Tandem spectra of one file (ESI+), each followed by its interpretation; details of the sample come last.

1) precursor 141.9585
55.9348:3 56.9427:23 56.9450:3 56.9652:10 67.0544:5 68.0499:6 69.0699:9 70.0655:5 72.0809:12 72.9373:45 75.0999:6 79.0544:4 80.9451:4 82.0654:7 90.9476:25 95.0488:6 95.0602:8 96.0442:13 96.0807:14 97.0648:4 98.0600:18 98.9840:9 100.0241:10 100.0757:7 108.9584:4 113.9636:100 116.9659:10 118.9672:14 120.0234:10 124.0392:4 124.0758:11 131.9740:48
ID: Likely iron adduct ion: FeC3H4NO2+. Elutes at 0.4 min.

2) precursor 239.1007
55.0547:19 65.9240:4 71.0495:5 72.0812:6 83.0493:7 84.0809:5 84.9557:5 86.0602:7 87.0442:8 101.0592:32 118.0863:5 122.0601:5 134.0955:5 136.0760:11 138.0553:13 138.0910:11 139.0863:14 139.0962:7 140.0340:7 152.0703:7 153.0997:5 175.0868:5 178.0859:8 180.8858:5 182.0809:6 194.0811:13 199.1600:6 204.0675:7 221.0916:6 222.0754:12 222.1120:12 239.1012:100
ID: Mass differences fit NH3 to 222.0754, C3H2O3 to 153.0997. Fragments with one fitting formula: 152.0703 C8H10NO2+, 140.0340 C6H6NO3+, 139.0863 C7H11N2O+, 138.0910 C8H12NO+, 118.0863 C5H12NO2+, 101.0592 C5H9O2+, 87.0442 C4H7O2+, 86.0602 C4H8NO+, 84.0809 C5H10N+, 83.0493 C5H7O+, 72.0812 C4H10N+, 71.0495 C4H7O+, 55.0547 C4H7+. Possible markers: 84.0809 (lysine or pipecolate immonium). Ranked ion formulas (unconfirmed): C9H16N2NaO4+ 0.13. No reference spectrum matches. Elutes at 0.4 min.

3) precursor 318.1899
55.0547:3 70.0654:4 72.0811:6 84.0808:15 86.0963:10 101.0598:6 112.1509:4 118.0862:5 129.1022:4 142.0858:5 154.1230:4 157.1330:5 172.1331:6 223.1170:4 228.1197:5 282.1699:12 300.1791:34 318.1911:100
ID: Ion formula probably C15H28NO6+. A better scan would help confirm this. Elutes at 0.4 min.
Peaks: 318.1911 C15H28NO6+ precursor | 282.1699 C15H24NO4+ (loss of 2 H2O) | 223.1170 C9H19O6+ (loss of C6H9N) | 172.1331 C9H18NO2+ | 154.1230 C9H16NO+ | 142.0858 C7H12NO2+ | 118.0862 C5H12NO2+ | 101.0598 C5H9O2+ | 86.0963 C5H12N+ | 84.0808 C5H10N+ | 72.0811 C4H10N+ | 70.0654 C4H8N+ | 55.0547 C4H7+
Candidates for C15H27NO6 [M+H]+, with the chance of each: 0.15 CC(C)C(O)(C(=O)OCC1CC[N+]2([O-])CCC(O)C12)C(C)O | 0.10 CC(C)C(O)(C(=O)OC1CC[N+]2([O-])CCC(CO)C12)C(C)O | 0.75 not listed

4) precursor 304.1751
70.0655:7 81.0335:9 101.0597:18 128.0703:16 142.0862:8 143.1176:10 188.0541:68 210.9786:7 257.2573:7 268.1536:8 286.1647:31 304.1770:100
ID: Composition C14H26NO6+; not identified further. A better scan would help confirm this. Elutes at 0.5 min.

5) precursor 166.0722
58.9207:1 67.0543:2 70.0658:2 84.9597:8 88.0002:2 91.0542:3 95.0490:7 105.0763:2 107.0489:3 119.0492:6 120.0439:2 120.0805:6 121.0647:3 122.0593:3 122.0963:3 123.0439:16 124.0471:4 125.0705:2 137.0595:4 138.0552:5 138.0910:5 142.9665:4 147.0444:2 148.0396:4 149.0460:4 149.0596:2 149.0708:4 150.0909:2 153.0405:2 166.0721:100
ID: Ion formula probably C6H8N5O+. Elutes at 0.5 min.

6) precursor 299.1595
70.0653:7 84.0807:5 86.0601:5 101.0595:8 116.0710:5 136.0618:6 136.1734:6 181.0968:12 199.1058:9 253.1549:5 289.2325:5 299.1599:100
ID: Composition C14H23N2O5+; not identified further. A better scan would help confirm this. Elutes at 0.5 min.
Peaks: 299.1599 C14H23N2O5+ precursor | 253.1549 C13H21N2O3+ (loss of CH2O2) | 181.0968 C9H13N2O2+ | 116.0710 C5H10NO2+ | 101.0595 C5H9O2+ | 86.0601 C4H8NO+ | 84.0807 C5H10N+ | 70.0653 C4H8N+

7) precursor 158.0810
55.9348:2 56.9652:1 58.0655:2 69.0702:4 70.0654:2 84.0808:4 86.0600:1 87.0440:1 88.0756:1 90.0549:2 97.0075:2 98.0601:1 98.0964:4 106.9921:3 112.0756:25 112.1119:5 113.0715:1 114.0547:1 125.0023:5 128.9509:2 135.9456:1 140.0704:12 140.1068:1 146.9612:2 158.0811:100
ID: Ion C7H12NO3+, likely [M+H]+ of C7H11NO3; structure open. Elutes at 0.5 min.
Peaks: 158.0811 C7H12NO3+ precursor | 140.0704 C7H10NO2+ (loss of H2O) | 112.0756 C6H10NO+ (loss of CH2O2) | 98.0601 C5H8NO+ (loss of C2H4O2) | 90.0549 C3H8NO2+ (loss of C4H4O) | 88.0756 C4H10NO+ (loss of C3H2O2) | 84.0808 C5H10N+ (loss of C2H2O3) | 70.0654 C4H8N+ (loss of C3H4O3) | 69.0702 C5H9+ (loss of C2H3NO3) | 58.0655 C3H8N+

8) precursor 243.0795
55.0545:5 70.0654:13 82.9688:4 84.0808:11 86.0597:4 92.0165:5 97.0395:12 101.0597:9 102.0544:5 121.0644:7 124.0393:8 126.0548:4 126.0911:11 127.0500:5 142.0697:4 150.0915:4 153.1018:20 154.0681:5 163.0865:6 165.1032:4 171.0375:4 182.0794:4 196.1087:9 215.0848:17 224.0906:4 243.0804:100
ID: Ion C10H15N2O3S+, likely [M+H]+ of C10H14N2O3S; structure open. Elutes at 0.5 min.
Peaks: 243.0804 C10H15N2O3S+ precursor | 215.0848 C9H15N2O2S+ (loss of CO) | 163.0865 C9H11N2O+ (loss of CH4O2S) | 154.0681 C8H12NS+ (loss of C2H3NO3) | 153.1018 C8H13N2O+ (loss of C2H2O2S) | 150.0915 C9H12NO+ (loss of CH3NO2S) | 127.0500 C5H7N2O2+ | 126.0911 C7H12NO+ | 126.0548 C6H8NO2+ | 124.0393 C6H6NO2+ | 121.0644 C8H9O+ | 102.0544 C4H8NO2+ | 101.0597 C5H9O2+ | 97.0395 C4H5N2O+ | 92.0165 C2H6NOS+ | 86.0597 C4H8NO+ | 84.0808 C5H10N+ | 70.0654 C4H8N+ | 55.0545 C4H7+
Candidates for C10H14N2O3S [M+H]+, with the chance of each: 0.25 alpha-Dehydrobiotin, O=C(O)C=CCCC1SCC2NC(=O)NC21 | 0.75 not listed

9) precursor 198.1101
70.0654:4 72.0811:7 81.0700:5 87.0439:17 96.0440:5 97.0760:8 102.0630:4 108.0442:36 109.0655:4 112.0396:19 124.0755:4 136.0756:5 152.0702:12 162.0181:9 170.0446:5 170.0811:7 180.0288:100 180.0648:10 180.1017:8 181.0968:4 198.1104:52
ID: Composition C8H17NNaO3+; not identified further. Another ion of the same compound would help confirm this. Elutes at 0.5 min.

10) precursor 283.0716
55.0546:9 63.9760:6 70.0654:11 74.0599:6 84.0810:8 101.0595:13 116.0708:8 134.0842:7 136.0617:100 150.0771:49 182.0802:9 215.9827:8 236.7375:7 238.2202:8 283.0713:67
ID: Composition C10H16N2NaO4S+; not identified further. Another ion of the same compound would help confirm this. Elutes at 0.5 min.

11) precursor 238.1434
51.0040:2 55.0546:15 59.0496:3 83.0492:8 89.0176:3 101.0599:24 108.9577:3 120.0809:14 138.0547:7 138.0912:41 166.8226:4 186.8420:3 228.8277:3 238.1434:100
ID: Ion C13H20NO3+, likely [M+H]+ of C13H19NO3; structure open. Elutes at 0.5 min.
Peaks: 238.1434 C13H20NO3+ precursor | 138.0912 C8H12NO+ | 138.0547 C7H8NO2+ | 120.0809 C8H10N+ | 101.0599 C5H9O2+ | 83.0492 C5H7O+ | 59.0496 C3H7O+ | 55.0546 C4H7+
Candidates for C13H19NO3 [M+H]+, with the chance of each: 0.38 7-Angelylretronecine, CC=C(C)C(=O)OC1CCN2CC=C(CO)C12 | 0.07 CC=C(C)C(=O)OCC1=CCN2CCC(O)C12 | 0.06 CC=C(C)C(=O)OCC1=CCN2CC(O)CC12 | 0.05 CC=C(C)C(=O)OC1CC2C(CO)=CCN2C1 | 0.44 not listed

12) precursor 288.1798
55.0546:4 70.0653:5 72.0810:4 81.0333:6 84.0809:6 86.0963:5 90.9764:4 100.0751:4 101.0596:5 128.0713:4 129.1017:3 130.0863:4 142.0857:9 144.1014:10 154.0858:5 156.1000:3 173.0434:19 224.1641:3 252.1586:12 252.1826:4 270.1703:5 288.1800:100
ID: Ion formula probably C14H26NO5+. A better scan would help confirm this. Elutes at 0.5 min.
Peaks: 288.1800 C14H26NO5+ precursor | 270.1703 C14H24NO4+ (loss of H2O) | 252.1586 C14H22NO3+ (loss of 2 H2O) | 224.1641 C13H22NO2+ (loss of CH2O2 + H2O) | 173.0434 C7H9O5+ | 154.0858 C8H12NO2+ | 144.1014 C7H14NO2+ | 142.0857 C7H12NO2+ | 130.0863 C6H12NO2+ | 128.0713 C6H10NO2+ | 101.0596 C5H9O2+ | 100.0751 C5H10NO+ | 86.0963 C5H12N+ | 84.0809 C5H10N+ | 81.0333 C5H5O+ | 72.0810 C4H10N+ | 70.0653 C4H8N+ | 55.0546 C4H7+

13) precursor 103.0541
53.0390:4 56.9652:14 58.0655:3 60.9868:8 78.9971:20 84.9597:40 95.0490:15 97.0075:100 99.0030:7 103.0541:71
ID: Composition C8H7+; not identified further. Possibly formed in the source. Much of the strong signal is not assigned to this ion. Elutes at 0.5 min.

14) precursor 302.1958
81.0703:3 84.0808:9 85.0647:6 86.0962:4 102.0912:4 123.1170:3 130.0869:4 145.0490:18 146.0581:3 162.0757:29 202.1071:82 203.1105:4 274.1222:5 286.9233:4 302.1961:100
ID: Likely CC1(C)CC(O)CC(C)(C)N1CCOC(=O)CCC(=O)O (C15H27NO5, [M+H]+). Elutes at 0.5 min.
Peaks: 302.1961 C15H28NO5+ precursor | 202.1071 C9H16NO4+ | 162.0757 C6H12NO4+ | 145.0490 C6H9O4+ from *CCOC(=O)CCC(=O)O | 130.0869 C6H12NO2+ | 102.0912 C5H12NO+ | 86.0962 C5H12N+ | 85.0647 C5H9O+ | 84.0808 C5H10N+ tetrahydropyridinium (piperidine type)
Candidates for C15H27NO5 [M+H]+, with the chance of each: 0.73 CC1(C)CC(O)CC(C)(C)N1CCOC(=O)CCC(=O)O | 0.27 not listed

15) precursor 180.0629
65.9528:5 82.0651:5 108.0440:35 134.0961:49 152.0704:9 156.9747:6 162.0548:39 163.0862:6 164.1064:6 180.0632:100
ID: Composition C7H11NNaO3+; not identified further. Another ion of the same compound would help confirm this. Elutes at 0.5 min.

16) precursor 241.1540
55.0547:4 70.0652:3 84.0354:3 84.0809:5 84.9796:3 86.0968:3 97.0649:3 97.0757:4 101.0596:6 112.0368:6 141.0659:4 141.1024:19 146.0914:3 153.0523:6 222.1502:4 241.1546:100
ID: Ion formula probably C12H21N2O3+. A better scan would help confirm this. Elutes at 0.5 min.
Peaks: 241.1546 C12H21N2O3+ precursor | 141.1024 C7H13N2O+ | 141.0659 C6H9N2O2+ | 101.0596 C5H9O2+ | 97.0757 C5H9N2+ | 97.0649 C6H9O+ | 86.0968 C5H12N+ | 84.0809 C5H10N+ | 70.0652 C4H8N+ | 55.0547 C4H7+

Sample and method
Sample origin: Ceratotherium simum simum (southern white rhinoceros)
Acquired on: Q Exactive
Sample: material: feces; latitude and longitude as deposited: 32.88 N, 117.23 W; setting: zoo; sex: female; extract: methanol-water (1:1); health: healthy; method: C18 reverse phase, positive ESI, Q Exactive
Data set: SD Zoo - Rhino fecal samples 2019
